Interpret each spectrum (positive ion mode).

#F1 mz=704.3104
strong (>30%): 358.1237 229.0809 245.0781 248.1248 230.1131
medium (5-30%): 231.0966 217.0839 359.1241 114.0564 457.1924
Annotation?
No confident match or formula. RT = 2.4 min

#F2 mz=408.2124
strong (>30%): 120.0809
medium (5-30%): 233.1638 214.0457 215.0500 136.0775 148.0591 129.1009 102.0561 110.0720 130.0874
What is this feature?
Ion formula probably C20H30N3O6+. A better scan would help confirm this. RT = 2.4 min.
Ranked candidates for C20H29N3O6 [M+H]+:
- Phe-Leu-Glu, CC(C)CC(NC(=O)C(N)Cc1ccccc1)C(=O)NC(CCC(=O)O)C(=O)O (0.07)
- Phe-Glu-Ile, CCC(C)C(NC(=O)C(CCC(=O)O)NC(=O)C(N)Cc1ccccc1)C(=O)O (0.06)
- Phe-Ile-Glu, CCC(C)C(NC(=O)C(N)Cc1ccccc1)C(=O)NC(CCC(=O)O)C(=O)O (0.06)
- Phe-Glu-Leu, CC(C)CC(NC(=O)C(CCC(=O)O)NC(=O)C(N)Cc1ccccc1)C(=O)O (0.04)
- Leu-Phe-Glu, CC(C)CC(N)C(=O)NC(Cc1ccccc1)C(=O)NC(CCC(=O)O)C(=O)O (0.04)
- none of these (0.73)
Peak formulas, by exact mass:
- 233.1638 C14H21N2O+
- 214.0457 C7H8N3O5+
- 148.0591 C5H10NO4+
- 129.1009 C6H13N2O+
- 120.0809 C8H10N+
- 110.0720 C5H8N3+

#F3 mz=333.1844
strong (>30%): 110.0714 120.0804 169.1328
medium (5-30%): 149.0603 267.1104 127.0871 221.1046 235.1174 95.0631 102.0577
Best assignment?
Small ions: 127.0871 C6H11N2O+, 120.0804 C8H10N+. RT = 2.6 min

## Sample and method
Organism or sample type: Mus musculus
MS platform: impact
Study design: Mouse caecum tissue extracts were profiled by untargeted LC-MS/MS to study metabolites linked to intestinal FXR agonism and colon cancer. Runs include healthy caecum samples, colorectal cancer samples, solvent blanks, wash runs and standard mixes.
Health: healthy
Extract: methanol-water (1:1)
Method: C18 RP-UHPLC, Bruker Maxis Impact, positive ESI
Material: caecum tissue
Data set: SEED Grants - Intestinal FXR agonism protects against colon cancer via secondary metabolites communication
Tags: SEED Grants, Mouse, GNPS, Metabolomics
MassIVE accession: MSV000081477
